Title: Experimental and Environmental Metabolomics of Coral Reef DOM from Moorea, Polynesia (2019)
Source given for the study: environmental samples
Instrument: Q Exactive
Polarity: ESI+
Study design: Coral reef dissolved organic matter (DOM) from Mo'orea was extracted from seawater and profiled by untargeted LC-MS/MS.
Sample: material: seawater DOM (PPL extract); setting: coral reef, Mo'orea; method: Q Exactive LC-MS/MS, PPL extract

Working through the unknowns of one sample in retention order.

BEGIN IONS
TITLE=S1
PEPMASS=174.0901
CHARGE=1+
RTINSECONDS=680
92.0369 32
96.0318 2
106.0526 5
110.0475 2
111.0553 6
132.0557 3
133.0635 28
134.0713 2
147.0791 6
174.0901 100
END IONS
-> Mass differences fit HCN to 147.0791. Low-mass fragments fit 134.0713 C7H8N3+, 132.0557 C7H6N3+.

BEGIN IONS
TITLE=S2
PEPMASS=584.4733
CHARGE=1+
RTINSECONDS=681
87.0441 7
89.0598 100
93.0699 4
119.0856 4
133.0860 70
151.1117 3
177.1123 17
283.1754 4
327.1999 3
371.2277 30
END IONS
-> [M+NH4]+ of C30H62O9; a weak lead is CCCCCCCCCCCCCCOCCOCCOCCOCCOCCOCCOCCOCCO or something close to it. Likely class: Organooxygen compounds. (p = 0.59).
Assigned peaks: 87.0441 C4H7O2+; 89.0598 C4H9O2+; 93.0699 C7H9+; 133.0860 C6H13O3+; 177.1123 C8H17O4+; 371.2277 C16H35O9+
Possible structures for C30H62O9 [M+NH4]+ (probability): CCCCCCCCCCCCCCOCCOCCOCCOCCOCCOCCOCCOCCO 0.59; none of these 0.41

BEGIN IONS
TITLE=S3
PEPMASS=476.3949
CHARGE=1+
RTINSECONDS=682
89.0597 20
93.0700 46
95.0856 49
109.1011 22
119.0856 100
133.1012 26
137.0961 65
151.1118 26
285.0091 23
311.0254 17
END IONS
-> Best ion formula, uncertain: C26H54NO6+. This ion alone may not settle the call. (p = 0.87).
Assigned peaks: 93.0700 C7H9+; 95.0856 C7H11+; 109.1011 C8H13+; 119.0856 C9H11+; 133.1012 C10H13+; 137.0961 C9H13O+; 151.1118 C10H15O+

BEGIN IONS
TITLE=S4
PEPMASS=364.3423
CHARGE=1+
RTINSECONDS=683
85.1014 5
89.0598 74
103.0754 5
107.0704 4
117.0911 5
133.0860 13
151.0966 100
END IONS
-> [M+NH4]+ of C20H42O4; a weak lead is 2-[2-(2-tetradecoxyethoxy)ethoxy]ethanol, CCCCCCCCCCCCCCOCCOCCOCCO or something close to it. (p = 0.61).
Assigned peaks: 85.1014 C6H13+; 103.0754 C5H11O2+; 117.0911 C6H13O2+; 151.0966 C6H15O4+
Possible structures for C20H42O4 [M+NH4]+ (probability): 2-[2-(2-tetradecoxyethoxy)ethoxy]ethanol, CCCCCCCCCCCCCCOCCOCCOCCO 0.61; none of these 0.39

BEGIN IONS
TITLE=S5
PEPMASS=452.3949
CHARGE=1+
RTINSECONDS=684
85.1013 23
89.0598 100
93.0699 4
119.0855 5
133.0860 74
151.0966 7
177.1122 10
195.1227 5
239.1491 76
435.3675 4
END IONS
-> Likely CCCCCCCCCCCCCCOCCOCCOCCOCCOCCO or a close isomer (C24H50O6, [M+NH4]+). (p = 0.73).
Assigned peaks: 85.1013 C6H13+; 93.0699 C7H9+; 119.0855 C9H11+; 151.0966 C6H15O4+; 195.1227 C8H19O5+; 239.1491 C10H23O6+; 435.3675 C24H51O6+ loss of NH3
Possible structures for C24H50O6 [M+NH4]+ (probability): CCCCCCCCCCCCCCOCCOCCOCCOCCOCCO 0.73; none of these 0.27

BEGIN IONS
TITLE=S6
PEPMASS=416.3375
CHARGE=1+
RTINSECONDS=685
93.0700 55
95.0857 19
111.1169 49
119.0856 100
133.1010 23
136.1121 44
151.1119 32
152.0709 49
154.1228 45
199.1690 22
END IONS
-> The ion is C23H46NO5+. A better scan would help confirm this. (p = 0.98).
Assigned peaks: 93.0700 C7H9+; 95.0857 C7H11+; 111.1169 C8H15+; 119.0856 C9H11+; 133.1010 C10H13+; 151.1119 C10H15O+; 152.0709 C8H10NO2+; 154.1228 C9H16NO+; 199.1690 C12H23O2+

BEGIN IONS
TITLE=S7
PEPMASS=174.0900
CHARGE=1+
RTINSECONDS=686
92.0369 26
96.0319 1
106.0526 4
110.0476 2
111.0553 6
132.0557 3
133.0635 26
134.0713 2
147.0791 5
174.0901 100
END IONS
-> Mass differences fit HCN to 147.0791. Low-mass fragments fit 134.0713 C7H8N3+, 132.0557 C7H6N3+.

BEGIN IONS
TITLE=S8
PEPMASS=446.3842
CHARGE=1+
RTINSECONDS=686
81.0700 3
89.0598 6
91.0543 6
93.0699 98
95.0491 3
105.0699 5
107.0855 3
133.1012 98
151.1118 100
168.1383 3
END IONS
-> C25H52NO5+; most likely C25H48O5 as [M+NH4]+. No structure assigned. A better scan would help confirm this. (p = 0.72).
Assigned peaks: 91.0543 C7H7+; 93.0699 C7H9+; 105.0699 C8H9+; 133.1012 C10H13+; 151.1118 C10H15O+

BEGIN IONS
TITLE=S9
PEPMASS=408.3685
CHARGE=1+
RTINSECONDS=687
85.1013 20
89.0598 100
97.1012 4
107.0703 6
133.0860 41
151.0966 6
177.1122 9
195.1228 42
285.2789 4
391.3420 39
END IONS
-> [M+NH4]+ of C22H46O5; a weak lead is 2-[2-[2-(2-tetradecoxyethoxy)ethoxy]ethoxy]ethanol, CCCCCCCCCCCCCCOCCOCCOCCOCCO or something close to it. Likely class: Organooxygen compounds. (p = 0.69).
Assigned peaks: 85.1013 C6H13+; 107.0703 C4H11O3+; 151.0966 C6H15O4+; 195.1228 C8H19O5+; 391.3420 C22H47O5+ loss of NH3
Possible structures for C22H46O5 [M+NH4]+ (probability): 2-[2-[2-(2-tetradecoxyethoxy)ethoxy]ethoxy]ethanol, CCCCCCCCCCCCCCOCCOCCOCCOCCO 0.69; none of these 0.31

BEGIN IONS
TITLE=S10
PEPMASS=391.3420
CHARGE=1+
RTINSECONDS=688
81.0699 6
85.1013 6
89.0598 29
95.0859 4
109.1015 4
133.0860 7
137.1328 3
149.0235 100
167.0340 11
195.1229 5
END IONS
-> The ion is C22H47O5+.

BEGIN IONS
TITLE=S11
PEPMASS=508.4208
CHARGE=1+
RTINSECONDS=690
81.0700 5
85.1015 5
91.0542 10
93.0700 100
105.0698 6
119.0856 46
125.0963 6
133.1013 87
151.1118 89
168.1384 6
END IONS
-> Ranked ion formulas (unconfirmed): C27H58NO7+, score 0.76. If right, neutral C27H54O7, [M+NH4]+. If C27H58NO7+: peaks explained: 168.1384 C10H18NO+, 151.1118 C10H15O+, 133.1013 C10H13+, 125.0963 C8H13O+, 119.0856 C9H11+, 105.0698 C8H9+, 93.0700 C7H9+, 91.0542 C7H7+, 85.1015 C6H13+, 81.0700 C6H9+.

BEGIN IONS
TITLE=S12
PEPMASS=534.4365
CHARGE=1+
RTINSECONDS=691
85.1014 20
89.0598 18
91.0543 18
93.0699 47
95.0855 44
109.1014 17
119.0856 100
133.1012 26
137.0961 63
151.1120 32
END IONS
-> Ranked ion formulas (unconfirmed): C29H60NO7+, score 0.85. If right, neutral C29H56O7, [M+NH4]+. If C29H60NO7+: fragment formulas: 151.1120 C10H15O+, 137.0961 C9H13O+, 133.1012 C10H13+, 119.0856 C9H11+, 109.1014 C8H13+, 95.0855 C7H11+, 93.0699 C7H9+, 91.0543 C7H7+, 85.1014 C6H13+.

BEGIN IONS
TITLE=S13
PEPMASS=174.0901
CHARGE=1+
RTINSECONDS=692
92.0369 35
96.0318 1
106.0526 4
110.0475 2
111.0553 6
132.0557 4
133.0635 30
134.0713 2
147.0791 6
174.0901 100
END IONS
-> Mass differences fit HCN to 147.0791. Low-mass fragments fit 134.0713 C7H8N3+, 132.0557 C7H6N3+.

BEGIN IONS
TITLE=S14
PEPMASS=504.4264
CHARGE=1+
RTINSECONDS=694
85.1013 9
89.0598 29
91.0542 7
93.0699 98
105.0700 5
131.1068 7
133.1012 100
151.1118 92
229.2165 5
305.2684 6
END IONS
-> Ranked ion formulas (unconfirmed): C28H58NO6+, score 0.85. If right, neutral C28H54O6, [M+NH4]+. If C28H58NO6+: assigned ions: 305.2684 C17H37O4+, 229.2165 C14H29O2+, 151.1118 C10H15O+, 133.1012 C10H13+, 131.1068 C7H15O2+, 105.0700 C8H9+, 93.0699 C7H9+, 91.0542 C7H7+, 85.1013 C6H13+.

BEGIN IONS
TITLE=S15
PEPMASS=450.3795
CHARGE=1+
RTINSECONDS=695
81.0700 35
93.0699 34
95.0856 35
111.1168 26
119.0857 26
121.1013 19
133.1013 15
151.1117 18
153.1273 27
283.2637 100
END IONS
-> C24H52NO6+; most likely C24H48O6 as [M+NH4]+. No structure assigned. Likely class: Fatty Acyls. A better scan would help confirm this. (p = 0.91).
Assigned peaks: 81.0700 C6H9+; 93.0699 C7H9+; 95.0856 C7H11+; 111.1168 C8H15+; 119.0857 C9H11+; 121.1013 C9H13+; 133.1013 C10H13+; 151.1117 C10H15O+; 153.1273 C10H17O+
Possible structures for C24H48O6 [M+NH4]+ (probability): 2-[2-[2-(2-hydroxyethoxy)ethoxy]ethoxy]ethyl hexadecanoate, CCCCCCCCCCCCCCCC(=O)OCCOCCOCCOCCO 0.42; none of these 0.58

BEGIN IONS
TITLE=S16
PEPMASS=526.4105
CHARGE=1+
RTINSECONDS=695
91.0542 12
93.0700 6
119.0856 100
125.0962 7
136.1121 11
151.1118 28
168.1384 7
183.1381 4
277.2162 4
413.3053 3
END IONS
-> Best ion formula, uncertain: C30H56NO6+. A better scan would help confirm this. (p = 0.81).
Assigned peaks: 91.0542 C7H7+; 93.0700 C7H9+; 119.0856 C9H11+; 125.0962 C8H13O+; 151.1118 C10H15O+; 168.1384 C10H18NO+

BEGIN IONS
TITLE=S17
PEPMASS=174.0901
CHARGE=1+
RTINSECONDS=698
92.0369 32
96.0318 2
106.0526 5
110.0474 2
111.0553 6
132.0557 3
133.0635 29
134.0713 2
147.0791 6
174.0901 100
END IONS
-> Mass differences fit HCN to 147.0791. Low-mass fragments fit 134.0713 C7H8N3+, 132.0557 C7H6N3+.

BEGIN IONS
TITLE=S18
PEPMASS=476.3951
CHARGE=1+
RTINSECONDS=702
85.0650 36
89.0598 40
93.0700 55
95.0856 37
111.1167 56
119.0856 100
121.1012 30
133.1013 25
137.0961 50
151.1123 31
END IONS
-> Best ion formula, uncertain: C26H54NO6+. This ion alone may not settle the call. (p = 0.72).
Assigned peaks: 85.0650 C5H9O+; 93.0700 C7H9+; 95.0856 C7H11+; 111.1167 C8H15+; 119.0856 C9H11+; 121.1012 C9H13+; 133.1013 C10H13+; 137.0961 C9H13O+; 151.1123 C10H15O+

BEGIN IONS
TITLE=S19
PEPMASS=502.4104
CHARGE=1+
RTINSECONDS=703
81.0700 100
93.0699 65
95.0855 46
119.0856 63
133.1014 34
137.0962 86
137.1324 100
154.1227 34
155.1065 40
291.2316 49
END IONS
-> Best ion formula, uncertain: C28H56NO6+. (p = 0.56).
Assigned peaks: 81.0700 C6H9+; 93.0699 C7H9+; 95.0855 C7H11+; 119.0856 C9H11+; 133.1014 C10H13+; 137.0962 C9H13O+; 137.1324 C10H17+; 154.1227 C9H16NO+; 155.1065 C9H15O2+

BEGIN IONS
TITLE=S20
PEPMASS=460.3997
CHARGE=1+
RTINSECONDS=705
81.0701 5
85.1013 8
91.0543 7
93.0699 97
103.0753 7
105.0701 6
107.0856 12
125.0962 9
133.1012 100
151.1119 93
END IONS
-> C26H54NO5+; most likely C26H50O5 as [M+NH4]+. No structure assigned. (p = 0.87).
Assigned peaks: 81.0701 C6H9+; 85.1013 C6H13+; 91.0543 C7H7+; 93.0699 C7H9+; 103.0753 C5H11O2+; 105.0701 C8H9+; 107.0856 C8H11+; 125.0962 C8H13O+; 133.1012 C10H13+; 151.1119 C10H15O+

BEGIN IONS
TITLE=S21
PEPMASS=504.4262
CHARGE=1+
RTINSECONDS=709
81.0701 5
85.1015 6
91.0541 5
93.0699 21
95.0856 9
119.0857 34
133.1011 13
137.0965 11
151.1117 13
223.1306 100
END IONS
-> Best ion formula, uncertain: C28H58NO6+. This ion alone may not settle the call.

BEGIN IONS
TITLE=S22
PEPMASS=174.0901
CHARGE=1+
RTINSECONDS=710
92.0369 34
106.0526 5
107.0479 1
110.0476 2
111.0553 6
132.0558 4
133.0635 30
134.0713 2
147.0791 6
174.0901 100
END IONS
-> Mass differences fit HCN to 147.0791. Low-mass fragments fit 134.0713 C7H8N3+, 132.0558 C7H6N3+.

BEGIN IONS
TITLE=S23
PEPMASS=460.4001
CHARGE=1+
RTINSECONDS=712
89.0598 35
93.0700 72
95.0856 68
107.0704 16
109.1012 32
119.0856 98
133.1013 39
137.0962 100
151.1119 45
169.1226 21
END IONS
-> Best ion formula, uncertain: C26H54NO5+. This ion alone may not settle the call. (p = 0.87).
Assigned peaks: 93.0700 C7H9+; 95.0856 C7H11+; 107.0704 C4H11O3+; 109.1012 C8H13+; 119.0856 C9H11+; 133.1013 C10H13+; 137.0962 C9H13O+; 151.1119 C10H15O+; 169.1226 C10H17O2+

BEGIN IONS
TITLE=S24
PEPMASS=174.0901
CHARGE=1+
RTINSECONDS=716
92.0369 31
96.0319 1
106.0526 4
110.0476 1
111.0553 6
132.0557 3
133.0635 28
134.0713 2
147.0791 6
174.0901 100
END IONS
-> Mass differences fit HCN to 147.0791. Low-mass fragments fit 134.0713 C7H8N3+, 132.0557 C7H6N3+.

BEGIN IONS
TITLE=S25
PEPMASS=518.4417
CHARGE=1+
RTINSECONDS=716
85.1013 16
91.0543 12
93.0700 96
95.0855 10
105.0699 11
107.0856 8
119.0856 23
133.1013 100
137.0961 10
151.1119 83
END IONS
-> Ranked ion formulas (unconfirmed): C29H60NO6+, score 0.88. If right, neutral C29H56O6, [M+NH4]+. If C29H60NO6+: assigned ions: 151.1119 C10H15O+, 137.0961 C9H13O+, 133.1013 C10H13+, 119.0856 C9H11+, 107.0856 C8H11+, 105.0699 C8H9+, 95.0855 C7H11+, 93.0700 C7H9+, 91.0543 C7H7+, 85.1013 C6H13+.

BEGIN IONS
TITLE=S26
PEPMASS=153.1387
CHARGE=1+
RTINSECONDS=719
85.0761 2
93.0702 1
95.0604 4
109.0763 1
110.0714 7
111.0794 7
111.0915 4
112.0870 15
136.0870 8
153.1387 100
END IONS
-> Best ion formula, uncertain: C9H17N2+. This spectrum alone may not be enough to confirm it.

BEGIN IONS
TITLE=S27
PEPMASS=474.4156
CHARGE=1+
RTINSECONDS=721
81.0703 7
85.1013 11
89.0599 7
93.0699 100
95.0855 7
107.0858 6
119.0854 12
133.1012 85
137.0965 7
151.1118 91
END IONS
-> Best ion formula, uncertain: C27H56NO5+. This ion alone may not settle the call. (p = 0.76).
Assigned peaks: 81.0703 C6H9+; 85.1013 C6H13+; 93.0699 C7H9+; 95.0855 C7H11+; 107.0858 C8H11+; 119.0854 C9H11+; 133.1012 C10H13+; 137.0965 C9H13O+; 151.1118 C10H15O+

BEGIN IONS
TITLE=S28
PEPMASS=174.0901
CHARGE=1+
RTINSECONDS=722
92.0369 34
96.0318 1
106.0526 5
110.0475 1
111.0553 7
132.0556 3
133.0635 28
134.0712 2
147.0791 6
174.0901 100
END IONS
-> Mass differences fit HCN to 147.0791. Low-mass fragments fit 134.0712 C7H8N3+, 132.0556 C7H6N3+.

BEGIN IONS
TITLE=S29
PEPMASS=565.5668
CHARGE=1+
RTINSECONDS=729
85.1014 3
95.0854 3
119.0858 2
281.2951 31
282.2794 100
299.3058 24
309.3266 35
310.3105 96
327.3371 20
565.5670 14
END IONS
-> Likely N-[2-(hexadecanoylamino)ethyl]octadecanamide, CCCCCCCCCCCCCCCCCC(=O)NCCNC(=O)CCCCCCCCCCCCCCC or a close isomer (C36H72N2O2, [M+H]+). (p = 0.73).
Assigned peaks: 281.2951 C18H37N2+; 282.2794 C18H36NO+; 299.3058 C18H39N2O+; 309.3266 C20H41N2+; 310.3105 C20H40NO+; 327.3371 C20H43N2O+; 565.5670 C36H73N2O2+ precursor
Possible structures for C36H72N2O2 [M+H]+ (probability): N-[2-(hexadecanoylamino)ethyl]octadecanamide, CCCCCCCCCCCCCCCCCC(=O)NCCNC(=O)CCCCCCCCCCCCCCC 0.73; none of these 0.27

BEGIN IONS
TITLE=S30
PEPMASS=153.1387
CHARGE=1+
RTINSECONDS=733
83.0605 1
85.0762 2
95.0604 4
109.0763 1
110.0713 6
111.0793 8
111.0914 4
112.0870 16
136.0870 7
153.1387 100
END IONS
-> The ion is C9H17N2+. A better scan would help confirm this.
